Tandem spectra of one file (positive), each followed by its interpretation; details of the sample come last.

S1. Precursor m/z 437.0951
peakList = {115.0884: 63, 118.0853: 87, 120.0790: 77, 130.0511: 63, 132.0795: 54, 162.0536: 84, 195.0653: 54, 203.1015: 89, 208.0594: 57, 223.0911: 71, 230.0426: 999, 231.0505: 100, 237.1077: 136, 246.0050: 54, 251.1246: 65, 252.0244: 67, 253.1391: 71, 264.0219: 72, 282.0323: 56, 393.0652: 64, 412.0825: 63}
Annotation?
Assigned ions: 231.0505 C9H11O7+, 230.0426 C10H9NNaO4+. Tentative composition C20H18N2NaO8+. RT 1.7 min.

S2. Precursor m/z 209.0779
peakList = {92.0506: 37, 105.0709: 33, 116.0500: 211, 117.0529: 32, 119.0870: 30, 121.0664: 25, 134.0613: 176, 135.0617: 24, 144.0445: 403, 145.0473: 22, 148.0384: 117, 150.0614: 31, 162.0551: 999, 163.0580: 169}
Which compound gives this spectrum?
No annotation. RT 1.8 min.

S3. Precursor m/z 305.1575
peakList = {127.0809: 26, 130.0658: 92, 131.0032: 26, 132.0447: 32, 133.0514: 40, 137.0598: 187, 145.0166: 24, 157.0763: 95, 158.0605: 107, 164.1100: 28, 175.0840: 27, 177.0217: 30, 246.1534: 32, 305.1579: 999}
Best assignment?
Tentative composition C12H26NaO7+. This ion alone may not settle the call. RT 2.2 min.

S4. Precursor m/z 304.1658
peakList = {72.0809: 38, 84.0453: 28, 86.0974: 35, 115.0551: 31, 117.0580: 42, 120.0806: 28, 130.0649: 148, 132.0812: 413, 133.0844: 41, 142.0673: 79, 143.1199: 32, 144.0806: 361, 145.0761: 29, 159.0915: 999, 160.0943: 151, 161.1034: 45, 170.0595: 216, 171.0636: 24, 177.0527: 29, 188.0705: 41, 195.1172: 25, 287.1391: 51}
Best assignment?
Peaks explained: 159.0915 C10H11N2+, 144.0806 C10H10N+, 132.0812 C9H10N+. [M+H]+ of C16H21N3O3; probably tryptophylvaline, CC(C)C(NC(=O)C(N)Cc1c[nH]c2ccccc12)C(=O)O or a near isomer. Class: Carboxylic acids and derivatives. RT 3.0 min.
Possible structures for C16H21N3O3 [M+H]+ (probability): tryptophylvaline, CC(C)C(NC(=O)C(N)Cc1c[nH]c2ccccc12)C(=O)O, p=0.71; none of these, p=0.29

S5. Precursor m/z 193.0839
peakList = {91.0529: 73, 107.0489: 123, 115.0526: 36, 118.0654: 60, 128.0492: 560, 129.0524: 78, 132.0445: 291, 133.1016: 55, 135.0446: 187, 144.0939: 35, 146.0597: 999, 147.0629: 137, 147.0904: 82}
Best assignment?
Fragments with one fitting formula: 118.0654 C8H8N+. RT 3.0 min.

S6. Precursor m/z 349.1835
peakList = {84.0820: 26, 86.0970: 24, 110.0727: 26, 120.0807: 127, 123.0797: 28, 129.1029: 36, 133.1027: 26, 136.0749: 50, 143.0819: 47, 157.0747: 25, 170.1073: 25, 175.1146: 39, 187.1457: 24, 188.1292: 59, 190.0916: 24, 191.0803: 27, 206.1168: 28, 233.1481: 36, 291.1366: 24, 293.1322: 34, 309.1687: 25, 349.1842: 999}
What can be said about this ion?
[M+H]+ of C18H22F2N4O; best candidate, uncertain: Cc1ccc(C2CC(C(F)F)n3ncc(C(=O)NC(C)C)c3N2)cc1. This scan alone may not settle the call. RT 3.1 min.
Possible structures for C18H22F2N4O [M+H]+ (probability): Cc1ccc(C2CC(C(F)F)n3ncc(C(=O)NC(C)C)c3N2)cc1, p=0.52; none of these, p=0.48

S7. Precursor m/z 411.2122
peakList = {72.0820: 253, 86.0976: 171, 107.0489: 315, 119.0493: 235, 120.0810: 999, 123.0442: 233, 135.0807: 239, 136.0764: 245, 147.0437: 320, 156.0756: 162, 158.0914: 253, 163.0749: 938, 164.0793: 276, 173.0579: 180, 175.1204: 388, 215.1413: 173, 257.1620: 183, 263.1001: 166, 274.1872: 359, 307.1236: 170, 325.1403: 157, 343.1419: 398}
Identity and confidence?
Fragments with one fitting formula: 120.0810 C8H10N+, 86.0976 C5H12N+, 72.0820 C4H10N+. Possible markers: 120.0810 (phenylalanine immonium), 86.0976 (leucine or isoleucine immonium). RT 3.1 min.

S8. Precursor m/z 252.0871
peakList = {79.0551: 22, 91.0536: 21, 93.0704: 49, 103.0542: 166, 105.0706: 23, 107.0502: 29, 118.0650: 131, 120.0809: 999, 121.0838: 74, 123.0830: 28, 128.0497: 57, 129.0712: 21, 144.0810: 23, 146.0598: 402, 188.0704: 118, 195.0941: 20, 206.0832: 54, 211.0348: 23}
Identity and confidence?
Mass differences fit CH2O2 + H2O to 188.0704. Peaks explained: 188.0704 C11H10NO2+, 146.0598 C9H8NO+, 128.0497 C9H6N+, 120.0809 C8H10N+, 118.0650 C8H8N+, 103.0542 C8H7+. [M+H]+ of C12H13NO5; best candidate, uncertain: n-carboxyacetyl-d-phenylalanine, O=C(O)CC(=O)NC(Cc1ccccc1)C(=O)O. RT 3.2 min.
Possible structures for C12H13NO5 [M+H]+ (probability): n-carboxyacetyl-d-phenylalanine, O=C(O)CC(=O)NC(Cc1ccccc1)C(=O)O, p=0.51; none of these, p=0.49

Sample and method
Organism: Homo sapiens
MS platform: maXis
Preparation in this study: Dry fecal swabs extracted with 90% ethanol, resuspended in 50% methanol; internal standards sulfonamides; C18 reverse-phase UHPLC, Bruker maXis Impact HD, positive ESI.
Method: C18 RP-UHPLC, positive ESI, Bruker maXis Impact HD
Material: feces (swab extract)
Extract: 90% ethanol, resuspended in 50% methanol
Study: feeding study
